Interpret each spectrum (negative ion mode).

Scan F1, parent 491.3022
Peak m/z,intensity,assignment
111.0815,15,C7H11O-
152.9957,14,
445.3340,13,
447.3112,17,C27H43O5- loss of CO2
491.3017,100,C28H43O7- (precursor)
Which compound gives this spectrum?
Likely formula C27H42O5 ([M+HCOO]-, ion C28H43O7-). Another ion of the same compound would help confirm this. Estimated probability 0.78.

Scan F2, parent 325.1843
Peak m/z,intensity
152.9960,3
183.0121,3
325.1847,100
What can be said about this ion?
Ion formula probably C18H29O3S-. This scan alone may not settle the call.

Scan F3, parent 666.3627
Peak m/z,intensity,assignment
78.9589,100,O3P-
96.9698,3,
125.0973,12,C8H13O-
152.9960,16,C3H6O5P-
187.0977,4,C9H15O4-
255.2332,21,C16H31O2-
391.2252,3,
579.3308,38,C28H52O10P- loss of C3H5NO2
666.3625,14,C31H57NO12P- (precursor)
Annotation?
Likely the lipid PS 25:1;O2 (C31H58NO12P, [M-H]-). Estimated probability 0.83.
